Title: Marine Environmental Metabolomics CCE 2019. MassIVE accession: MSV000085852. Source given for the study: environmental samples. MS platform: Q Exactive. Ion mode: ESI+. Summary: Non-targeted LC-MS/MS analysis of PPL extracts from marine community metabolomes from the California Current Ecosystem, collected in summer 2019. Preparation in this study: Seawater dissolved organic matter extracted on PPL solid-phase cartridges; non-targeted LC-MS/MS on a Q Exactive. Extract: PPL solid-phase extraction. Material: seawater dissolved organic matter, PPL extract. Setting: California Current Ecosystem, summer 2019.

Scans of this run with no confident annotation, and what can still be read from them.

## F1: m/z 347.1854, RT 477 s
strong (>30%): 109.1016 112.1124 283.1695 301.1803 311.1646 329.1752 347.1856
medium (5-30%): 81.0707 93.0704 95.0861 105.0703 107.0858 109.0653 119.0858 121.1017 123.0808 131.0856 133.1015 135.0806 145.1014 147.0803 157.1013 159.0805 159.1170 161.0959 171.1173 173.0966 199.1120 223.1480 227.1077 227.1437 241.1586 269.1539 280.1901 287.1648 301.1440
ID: Mass differences fit H2O to 329.1752, 2 H2O to 311.1646, CH2O2 to 301.1803, CH2O2 + H2O to 283.1695. Fragments with one fitting formula: 171.1173 C13H15+, 159.1170 C12H15+, 157.1013 C12H13+, 135.0806 C9H11O+, 131.0856 C10H11+, 123.0808 C8H11O+, 121.1017 C9H13+, 119.0858 C9H11+, 112.1124 C7H14N+, 109.1016 C8H13+, 109.0653 C7H9O+, 107.0858 C8H11+, 105.0703 C8H9+, 95.0861 C7H11+, 93.0704 C7H9+, 81.0707 C6H9+.

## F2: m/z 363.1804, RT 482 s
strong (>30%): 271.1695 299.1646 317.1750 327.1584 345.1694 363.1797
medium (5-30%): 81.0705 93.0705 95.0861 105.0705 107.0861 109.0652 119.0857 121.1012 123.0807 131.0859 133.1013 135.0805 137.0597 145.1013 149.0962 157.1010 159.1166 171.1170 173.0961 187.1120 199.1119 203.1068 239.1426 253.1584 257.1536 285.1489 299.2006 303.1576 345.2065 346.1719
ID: Ion C20H27O6+, likely [M+H]+ of C20H26O6; structure open.
Assigned peaks: m/z 81.0705 C6H9+ | m/z 93.0705 C7H9+ | m/z 95.0861 C7H11+ | m/z 105.0705 C8H9+ | m/z 107.0861 C8H11+ | m/z 109.0652 C7H9O+ | m/z 119.0857 C9H11+ | m/z 121.1012 C9H13+ | m/z 123.0807 C8H11O+ | m/z 131.0859 C10H11+ | m/z 135.0805 C9H11O+ | m/z 137.0597 C8H9O2+ | m/z 149.0962 C10H13O+ | m/z 157.1010 C12H13+ | m/z 159.1166 C12H15+ | m/z 171.1170 C13H15+ | m/z 173.0961 C12H13O+ | m/z 187.1120 C13H15O+ | m/z 199.1119 C14H15O+ | m/z 203.1068 C13H15O2+ | m/z 257.1536 C17H21O2+ | m/z 271.1695 C18H23O2+ | m/z 285.1489 C18H21O3+ | m/z 299.1646 C19H23O3+ | m/z 317.1750 C19H25O4+ | m/z 363.1797 C20H27O6+ (precursor)

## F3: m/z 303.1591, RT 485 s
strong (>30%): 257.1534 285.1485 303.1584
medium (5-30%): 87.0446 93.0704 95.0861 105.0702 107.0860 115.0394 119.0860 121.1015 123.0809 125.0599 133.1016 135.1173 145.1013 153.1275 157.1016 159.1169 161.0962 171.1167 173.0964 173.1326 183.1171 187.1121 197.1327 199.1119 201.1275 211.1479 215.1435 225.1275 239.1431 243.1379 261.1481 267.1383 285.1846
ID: Composition C18H23O4+; not identified further.
Assigned peaks: m/z 87.0446 C4H7O2+ | m/z 93.0704 C7H9+ | m/z 95.0861 C7H11+ | m/z 105.0702 C8H9+ | m/z 107.0860 C8H11+ | m/z 115.0394 C5H7O3+ | m/z 119.0860 C9H11+ | m/z 121.1015 C9H13+ | m/z 123.0809 C8H11O+ | m/z 125.0599 C7H9O2+ | m/z 135.1173 C10H15+ | m/z 153.1275 C10H17O+ | m/z 157.1016 C12H13+ | m/z 159.1169 C12H15+ | m/z 161.0962 C11H13O+ | m/z 171.1167 C13H15+ | m/z 173.0964 C12H13O+ | m/z 173.1326 C13H17+ | m/z 183.1171 C14H15+ | m/z 187.1121 C13H15O+ | m/z 197.1327 C15H17+ | m/z 199.1119 C14H15O+ | m/z 201.1275 C14H17O+ | m/z 211.1479 C16H19+ | m/z 215.1435 C15H19O+ | m/z 225.1275 C16H17O+ | m/z 239.1431 C17H19O+ | m/z 243.1379 C16H19O2+ | m/z 267.1383 C18H19O2+ | m/z 285.1485 C18H21O3+ | m/z 303.1584 C18H23O4+ (precursor)

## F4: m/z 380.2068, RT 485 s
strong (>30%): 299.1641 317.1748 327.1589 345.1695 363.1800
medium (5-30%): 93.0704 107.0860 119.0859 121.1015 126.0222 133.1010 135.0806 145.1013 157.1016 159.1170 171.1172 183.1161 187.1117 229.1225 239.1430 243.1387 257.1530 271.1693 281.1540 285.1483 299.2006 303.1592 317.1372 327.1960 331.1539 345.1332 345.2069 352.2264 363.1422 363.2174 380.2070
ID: Ion C20H30NO6+, likely [M+NH4]+ of C20H26O6; structure open.

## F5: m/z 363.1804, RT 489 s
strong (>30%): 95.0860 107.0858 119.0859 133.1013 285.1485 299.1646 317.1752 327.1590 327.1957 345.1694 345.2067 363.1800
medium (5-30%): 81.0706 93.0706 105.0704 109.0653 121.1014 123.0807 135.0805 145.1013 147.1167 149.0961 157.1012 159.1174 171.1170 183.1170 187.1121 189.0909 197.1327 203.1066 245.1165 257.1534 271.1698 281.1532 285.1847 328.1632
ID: Ion C20H27O6+, likely [M+H]+ of C20H26O6; structure open.
Assigned peaks: m/z 81.0706 C6H9+ | m/z 93.0706 C7H9+ | m/z 95.0860 C7H11+ | m/z 105.0704 C8H9+ | m/z 107.0858 C8H11+ | m/z 109.0653 C7H9O+ | m/z 119.0859 C9H11+ | m/z 121.1014 C9H13+ | m/z 123.0807 C8H11O+ | m/z 135.0805 C9H11O+ | m/z 147.1167 C11H15+ | m/z 149.0961 C10H13O+ | m/z 157.1012 C12H13+ | m/z 159.1174 C12H15+ | m/z 171.1170 C13H15+ | m/z 183.1170 C14H15+ | m/z 187.1121 C13H15O+ | m/z 189.0909 C12H13O2+ | m/z 197.1327 C15H17+ | m/z 203.1066 C13H15O2+ | m/z 271.1698 C18H23O2+ | m/z 285.1485 C18H21O3+ | m/z 299.1646 C19H23O3+ | m/z 317.1752 C19H25O4+ | m/z 363.1800 C20H27O6+ (precursor)

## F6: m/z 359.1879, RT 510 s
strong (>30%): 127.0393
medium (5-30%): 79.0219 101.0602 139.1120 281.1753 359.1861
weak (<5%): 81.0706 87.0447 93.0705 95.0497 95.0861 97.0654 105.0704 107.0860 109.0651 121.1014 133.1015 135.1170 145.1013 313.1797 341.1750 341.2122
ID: Tentative composition C21H27O5+.
Assigned peaks: m/z 81.0706 C6H9+ | m/z 95.0861 C7H11+ | m/z 101.0602 C5H9O2+ | m/z 127.0393 C6H7O3+ | m/z 139.1120 C9H15O+ | m/z 359.1861 C21H27O5+ (precursor)

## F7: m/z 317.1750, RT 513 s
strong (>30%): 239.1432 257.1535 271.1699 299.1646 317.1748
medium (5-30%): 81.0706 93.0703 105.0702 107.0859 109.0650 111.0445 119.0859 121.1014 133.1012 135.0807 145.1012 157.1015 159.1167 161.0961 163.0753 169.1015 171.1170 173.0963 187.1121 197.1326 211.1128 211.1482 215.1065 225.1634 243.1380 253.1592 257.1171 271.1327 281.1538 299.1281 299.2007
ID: Ion C19H25O4+, likely [M+H]+ of C19H24O4; structure open.
Assigned peaks: m/z 81.0706 C6H9+ | m/z 93.0703 C7H9+ | m/z 105.0702 C8H9+ | m/z 107.0859 C8H11+ | m/z 109.0650 C7H9O+ | m/z 111.0445 C6H7O2+ | m/z 119.0859 C9H11+ | m/z 121.1014 C9H13+ | m/z 135.0807 C9H11O+ | m/z 157.1015 C12H13+ | m/z 159.1167 C12H15+ | m/z 161.0961 C11H13O+ | m/z 163.0753 C10H11O2+ | m/z 169.1015 C13H13+ | m/z 171.1170 C13H15+ | m/z 173.0963 C12H13O+ | m/z 187.1121 C13H15O+ | m/z 197.1326 C15H17+ | m/z 211.1128 C15H15O+ | m/z 211.1482 C16H19+ | m/z 215.1065 C14H15O2+ | m/z 239.1432 C17H19O+ | m/z 243.1380 C16H19O2+ | m/z 253.1592 C18H21O+ | m/z 257.1535 C17H21O2+ | m/z 271.1699 C18H23O2+ | m/z 281.1538 C19H21O2+ | m/z 299.1646 C19H23O3+ | m/z 317.1748 C19H25O4+ (precursor)

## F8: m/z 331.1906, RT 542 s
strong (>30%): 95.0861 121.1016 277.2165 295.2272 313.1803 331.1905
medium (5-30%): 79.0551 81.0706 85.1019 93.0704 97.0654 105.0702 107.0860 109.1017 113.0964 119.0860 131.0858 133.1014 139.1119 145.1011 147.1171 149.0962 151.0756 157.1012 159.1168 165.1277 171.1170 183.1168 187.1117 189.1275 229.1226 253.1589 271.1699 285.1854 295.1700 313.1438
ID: Composition C20H27O4+; not identified further.
Assigned peaks: m/z 79.0551 C6H7+ | m/z 81.0706 C6H9+ | m/z 85.1019 C6H13+ | m/z 93.0704 C7H9+ | m/z 95.0861 C7H11+ | m/z 97.0654 C6H9O+ | m/z 105.0702 C8H9+ | m/z 107.0860 C8H11+ | m/z 109.1017 C8H13+ | m/z 113.0964 C7H13O+ | m/z 119.0860 C9H11+ | m/z 121.1016 C9H13+ | m/z 131.0858 C10H11+ | m/z 139.1119 C9H15O+ | m/z 147.1171 C11H15+ | m/z 149.0962 C10H13O+ | m/z 151.0756 C9H11O2+ | m/z 157.1012 C12H13+ | m/z 159.1168 C12H15+ | m/z 165.1277 C11H17O+ | m/z 171.1170 C13H15+ | m/z 183.1168 C14H15+ | m/z 187.1117 C13H15O+ | m/z 189.1275 C13H17O+ | m/z 229.1226 C15H17O2+ | m/z 253.1589 C18H21O+ | m/z 271.1699 C18H23O2+ | m/z 285.1854 C19H25O2+ | m/z 295.1700 C20H23O2+ | m/z 313.1803 C20H25O3+ | m/z 331.1905 C20H27O4+ (precursor)
